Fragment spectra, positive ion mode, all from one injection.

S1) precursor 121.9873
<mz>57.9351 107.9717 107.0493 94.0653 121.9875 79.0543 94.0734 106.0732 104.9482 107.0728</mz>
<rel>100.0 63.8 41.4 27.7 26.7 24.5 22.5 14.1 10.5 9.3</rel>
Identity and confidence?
Likely inorganic or metal-containing ion. This scan alone may not settle the call. Elutes at 1058 s.

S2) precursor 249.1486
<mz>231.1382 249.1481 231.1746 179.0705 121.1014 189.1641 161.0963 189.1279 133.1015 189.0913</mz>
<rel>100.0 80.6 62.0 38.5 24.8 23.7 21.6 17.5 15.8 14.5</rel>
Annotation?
C15H21O3+; most likely C15H20O3 as [M+H]+. No structure assigned. Elutes at 1053 s.
Annotated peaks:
  121.1014 = C9H13+
  133.1015 = C10H13+
  161.0963 = C11H13O+ loss of C4H8O2
  179.0705 = C10H11O3+ loss of C5H10
  189.0913 = C12H13O2+ loss of C3H8O
  189.1279 = C13H17O+ loss of C2H4O2
  231.1382 = C15H19O2+ loss of H2O
  249.1481 = C15H21O3+ precursor

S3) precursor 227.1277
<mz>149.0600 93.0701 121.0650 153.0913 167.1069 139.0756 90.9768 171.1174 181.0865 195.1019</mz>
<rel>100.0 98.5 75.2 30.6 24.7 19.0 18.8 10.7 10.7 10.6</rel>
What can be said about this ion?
C12H19O4+; most likely C12H18O4 as [M+H]+. No structure assigned. Elutes at 1048 s.
Annotated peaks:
  93.0701 = C7H9+
  121.0650 = C8H9O+
  139.0756 = C8H11O2+ loss of C4H8O2
  149.0600 = C9H9O2+ loss of C3H10O2
  153.0913 = C9H13O2+ loss of C3H6O2
  167.1069 = C10H15O2+ loss of C2H4O2
  181.0865 = C10H13O3+ loss of C2H6O
  195.1019 = C11H15O3+ loss of CH4O

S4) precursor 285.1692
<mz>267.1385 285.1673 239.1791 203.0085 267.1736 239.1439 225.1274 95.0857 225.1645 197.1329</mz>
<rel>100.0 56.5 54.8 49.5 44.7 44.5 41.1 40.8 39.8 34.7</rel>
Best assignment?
By mass alone: 95.0857 C7H11+. Elutes at 1069 s.

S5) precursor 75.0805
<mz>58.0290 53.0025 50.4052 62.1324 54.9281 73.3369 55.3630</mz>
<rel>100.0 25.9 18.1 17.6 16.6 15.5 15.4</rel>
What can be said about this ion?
C4H11O+; most likely C4H10O as [M+H]+. No structure assigned. Elutes at 1056 s.

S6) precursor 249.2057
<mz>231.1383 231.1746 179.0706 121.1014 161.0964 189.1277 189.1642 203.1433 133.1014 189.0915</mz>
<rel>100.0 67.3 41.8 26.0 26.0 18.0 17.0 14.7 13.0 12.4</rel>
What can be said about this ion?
Unknown. Elutes at 1051 s.

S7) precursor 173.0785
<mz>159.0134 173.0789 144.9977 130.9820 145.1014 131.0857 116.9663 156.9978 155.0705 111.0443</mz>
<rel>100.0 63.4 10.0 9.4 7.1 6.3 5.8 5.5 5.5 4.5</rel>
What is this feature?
Tentative composition C6H14NaO4+. This ion alone may not settle the call. Elutes at 1065 s.

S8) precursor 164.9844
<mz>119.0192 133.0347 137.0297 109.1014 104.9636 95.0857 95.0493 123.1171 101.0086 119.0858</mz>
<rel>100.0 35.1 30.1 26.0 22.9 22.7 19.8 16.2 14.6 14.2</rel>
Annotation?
Neutral losses: C2H4O2 to 104.9636. Elutes at 1050 s.

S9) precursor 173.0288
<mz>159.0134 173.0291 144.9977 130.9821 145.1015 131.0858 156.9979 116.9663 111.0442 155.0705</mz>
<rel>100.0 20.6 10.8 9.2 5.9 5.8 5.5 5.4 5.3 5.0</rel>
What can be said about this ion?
Neutral losses: C2H4 to 144.9977. By mass alone: 111.0442 C6H7O2+. Elutes at 1051 s.

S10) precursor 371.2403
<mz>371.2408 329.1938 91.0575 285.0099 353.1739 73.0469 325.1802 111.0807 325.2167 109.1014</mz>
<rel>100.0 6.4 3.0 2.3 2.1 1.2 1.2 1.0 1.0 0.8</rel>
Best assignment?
Tentative composition C18H36NaO6+. Elutes at 1053 s.

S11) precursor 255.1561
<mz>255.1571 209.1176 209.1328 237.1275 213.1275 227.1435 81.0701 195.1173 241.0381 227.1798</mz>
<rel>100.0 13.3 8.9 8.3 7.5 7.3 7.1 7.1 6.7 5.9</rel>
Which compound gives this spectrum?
No annotation. Elutes at 1055 s.

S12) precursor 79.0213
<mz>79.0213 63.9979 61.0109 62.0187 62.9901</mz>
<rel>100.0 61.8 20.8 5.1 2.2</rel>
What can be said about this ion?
Best structure, with high confidence: Dimethyl sulfoxide, C[S+](C)[O-] (C2H6OS, [M+H]+). Elutes at 1050 s.
Possible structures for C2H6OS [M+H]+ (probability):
  Dimethyl sulfoxide, C[S+](C)[O-] 0.90
  something else 0.10
Annotated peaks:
  61.0109 = C2H5S+ loss of H2O
  79.0213 = C2H7OS+ precursor

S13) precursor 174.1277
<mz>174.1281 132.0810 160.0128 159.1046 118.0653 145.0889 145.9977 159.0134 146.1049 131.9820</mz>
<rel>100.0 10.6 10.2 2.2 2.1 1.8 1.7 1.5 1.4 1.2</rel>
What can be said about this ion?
C12H16N+; most likely C12H15N as [M+H]+. No structure assigned. Elutes at 1056 s.
Possible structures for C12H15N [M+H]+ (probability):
  2,2,4-Trimethyl-1,2-dihydroquinoline, CC1=CC(C)(C)Nc2ccccc21 0.25
  something else 0.75
Annotated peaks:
  118.0653 = C8H8N+ loss of C4H8
  132.0810 = C9H10N+ loss of C3H6
  145.0889 = C10H11N+•
  159.1046 = C11H13N+•
  174.1281 = C12H16N+ precursor

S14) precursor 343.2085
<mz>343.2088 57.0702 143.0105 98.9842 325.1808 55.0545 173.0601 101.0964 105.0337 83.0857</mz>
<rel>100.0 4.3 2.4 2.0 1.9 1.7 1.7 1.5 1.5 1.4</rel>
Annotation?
Tentative composition C16H32NaO6+. This scan alone may not settle the call. Elutes at 1064 s.
Annotated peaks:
  55.0545 = C4H7+
  57.0702 = C4H9+
  83.0857 = C6H11+
  101.0964 = C6H13O+
  105.0337 = C7H5O+
  343.2088 = C16H32NaO6+ precursor

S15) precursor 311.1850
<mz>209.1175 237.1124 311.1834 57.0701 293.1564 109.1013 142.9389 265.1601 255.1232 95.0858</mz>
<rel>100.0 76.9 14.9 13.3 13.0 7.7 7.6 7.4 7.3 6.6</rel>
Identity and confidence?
C17H27O5+; most likely C17H26O5 as [M+H]+. No structure assigned. Elutes at 1058 s.
Annotated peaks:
  57.0701 = C4H9+
  95.0858 = C7H11+
  109.1013 = C8H13+
  209.1175 = C12H17O3+
  237.1124 = C13H17O4+ loss of C4H10O
  255.1232 = C13H19O5+ loss of C4H8
  311.1834 = C17H27O5+ precursor

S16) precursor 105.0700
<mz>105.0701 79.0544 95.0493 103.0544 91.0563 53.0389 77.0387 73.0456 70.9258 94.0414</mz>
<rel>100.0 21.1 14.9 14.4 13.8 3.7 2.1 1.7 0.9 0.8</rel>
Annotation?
Ion formula C8H9+; adduct and structure open. This scan alone may not settle the call. Elutes at 1066 s.

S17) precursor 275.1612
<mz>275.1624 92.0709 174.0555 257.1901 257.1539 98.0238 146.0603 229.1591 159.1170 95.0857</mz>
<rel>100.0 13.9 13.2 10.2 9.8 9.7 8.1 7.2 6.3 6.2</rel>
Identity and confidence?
Ion formula C15H24NaO3+; adduct and structure open. This ion alone may not settle the call. Elutes at 1067 s.
Annotated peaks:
  95.0857 = C7H11+
  159.1170 = C12H15+
  275.1624 = C15H24NaO3+ precursor

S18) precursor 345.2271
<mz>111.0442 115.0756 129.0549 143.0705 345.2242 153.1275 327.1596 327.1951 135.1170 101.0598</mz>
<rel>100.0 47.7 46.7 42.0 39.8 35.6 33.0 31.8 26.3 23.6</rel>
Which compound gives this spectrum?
Tentative composition C18H33O6+. Elutes at 1062 s.
Annotated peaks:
  101.0598 = C5H9O2+
  111.0442 = C6H7O2+
  115.0756 = C6H11O2+
  129.0549 = C6H9O3+
  135.1170 = C10H15+
  143.0705 = C7H11O3+
  153.1275 = C10H17O+
  345.2242 = C18H33O6+ precursor

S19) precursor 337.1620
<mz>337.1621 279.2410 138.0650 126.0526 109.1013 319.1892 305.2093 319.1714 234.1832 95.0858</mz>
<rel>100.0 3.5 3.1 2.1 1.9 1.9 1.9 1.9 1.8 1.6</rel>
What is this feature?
Tentative composition C16H26NaO6+. Elutes at 1060 s.
Annotated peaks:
  95.0858 = C7H11+
  109.1013 = C8H13+
  337.1621 = C16H26NaO6+ precursor

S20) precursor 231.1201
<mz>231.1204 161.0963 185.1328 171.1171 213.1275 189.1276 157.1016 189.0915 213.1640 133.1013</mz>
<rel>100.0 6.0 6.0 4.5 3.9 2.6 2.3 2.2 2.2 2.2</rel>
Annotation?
By mass alone: 171.1171 C13H15+, 157.1016 C12H13+, 133.1013 C10H13+. Elutes at 1049 s.

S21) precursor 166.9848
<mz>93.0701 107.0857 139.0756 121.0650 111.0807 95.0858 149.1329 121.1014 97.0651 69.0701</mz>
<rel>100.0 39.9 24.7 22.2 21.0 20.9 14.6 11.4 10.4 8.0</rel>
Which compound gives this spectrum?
Likely inorganic or metal-containing ion. This scan alone may not settle the call. Elutes at 1050 s.

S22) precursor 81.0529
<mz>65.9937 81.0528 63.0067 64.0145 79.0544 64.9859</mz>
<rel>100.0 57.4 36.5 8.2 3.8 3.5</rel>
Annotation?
Tentative composition C5H6N+. The selected precursor is its M+1 isotope peak. Elutes at 1066 s.

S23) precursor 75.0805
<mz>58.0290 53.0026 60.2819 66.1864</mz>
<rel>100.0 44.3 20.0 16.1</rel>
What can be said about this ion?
C4H11O+; most likely C4H10O as [M+H]+. No structure assigned. Elutes at 1067 s.

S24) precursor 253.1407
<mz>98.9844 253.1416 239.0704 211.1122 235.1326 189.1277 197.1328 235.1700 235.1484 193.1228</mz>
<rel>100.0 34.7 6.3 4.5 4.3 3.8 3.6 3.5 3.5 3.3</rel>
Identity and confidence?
Tentative composition C12H22NaO4+. This scan alone may not settle the call. Elutes at 1048 s.
Possible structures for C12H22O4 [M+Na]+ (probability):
  Dodecanedioic acid, O=C(O)CCCCCCCCCCC(=O)O 0.33
  11-methoxy-11-oxoundecanoic acid, COC(=O)CCCCCCCCCC(=O)O 0.03
  something else 0.64

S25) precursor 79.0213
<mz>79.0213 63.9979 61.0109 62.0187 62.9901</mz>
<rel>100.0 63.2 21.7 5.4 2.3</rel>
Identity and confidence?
Best structure, with high confidence: Dimethyl sulfoxide, C[S+](C)[O-] (C2H6OS, [M+H]+). Elutes at 1061 s.
Possible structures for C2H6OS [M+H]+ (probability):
  Dimethyl sulfoxide, C[S+](C)[O-] 0.90
  something else 0.10
Annotated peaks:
  61.0109 = C2H5S+ loss of H2O
  79.0213 = C2H7OS+ precursor

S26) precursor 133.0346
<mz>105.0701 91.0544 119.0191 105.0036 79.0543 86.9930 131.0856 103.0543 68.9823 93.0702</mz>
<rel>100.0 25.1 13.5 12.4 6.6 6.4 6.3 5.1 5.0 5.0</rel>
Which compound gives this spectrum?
Reads as magnesium adduct ion (MgC3H9O4+). This scan alone may not settle the call. Elutes at 1065 s.

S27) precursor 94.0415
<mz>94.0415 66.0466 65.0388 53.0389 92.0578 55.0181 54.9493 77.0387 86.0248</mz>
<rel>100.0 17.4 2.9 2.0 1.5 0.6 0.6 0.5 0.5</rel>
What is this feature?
Neutral losses: CO to 66.0466. By mass alone: 65.0388 C5H5+, 53.0389 C4H5+. Elutes at 1066 s.

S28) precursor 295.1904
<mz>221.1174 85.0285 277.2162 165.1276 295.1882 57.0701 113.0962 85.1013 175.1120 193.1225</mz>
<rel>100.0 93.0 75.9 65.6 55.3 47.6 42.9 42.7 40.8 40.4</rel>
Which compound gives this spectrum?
By mass alone: 165.1276 C11H17O+, 113.0962 C7H13O+, 85.1013 C6H13+, 85.0285 C4H5O2+, 57.0701 C4H9+. Elutes at 1069 s.

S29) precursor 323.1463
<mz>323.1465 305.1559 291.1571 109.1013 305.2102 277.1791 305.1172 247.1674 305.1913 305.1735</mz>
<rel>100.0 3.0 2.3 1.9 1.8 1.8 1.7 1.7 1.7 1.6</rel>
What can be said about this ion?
C15H24NaO6+; most likely C15H24O6 as [M+Na]+. No structure assigned. This scan alone may not settle the call. Elutes at 1062 s.
Annotated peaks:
  109.1013 = C8H13+
  323.1465 = C15H24NaO6+ precursor

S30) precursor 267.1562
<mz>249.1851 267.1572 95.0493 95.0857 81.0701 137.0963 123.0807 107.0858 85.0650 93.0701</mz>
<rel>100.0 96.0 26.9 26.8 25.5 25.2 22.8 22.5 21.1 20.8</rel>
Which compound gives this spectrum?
C13H24NaO4+; most likely C13H24O4 as [M+Na]+. No structure assigned. Elutes at 1054 s.
Possible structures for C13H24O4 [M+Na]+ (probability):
  Brassylic acid, O=C(O)CCCCCCCCCCCC(=O)O 0.13
  12-methoxy-12-oxododecanoic acid, COC(=O)CCCCCCCCCCC(=O)O 0.05
  something else 0.82
Annotated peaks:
  81.0701 = C6H9+
  85.0650 = C5H9O+
  93.0701 = C7H9+
  95.0493 = C6H7O+
  95.0857 = C7H11+
  107.0858 = C8H11+
  123.0807 = C8H11O+
  137.0963 = C9H13O+
  267.1572 = C13H24NaO4+ precursor

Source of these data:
Acquired on: Q Exactive HF
Setting: river, Luxembourg monitoring
Material: river surface water
Method: LC-HRMS Q Exactive HF, positive mode
Extract: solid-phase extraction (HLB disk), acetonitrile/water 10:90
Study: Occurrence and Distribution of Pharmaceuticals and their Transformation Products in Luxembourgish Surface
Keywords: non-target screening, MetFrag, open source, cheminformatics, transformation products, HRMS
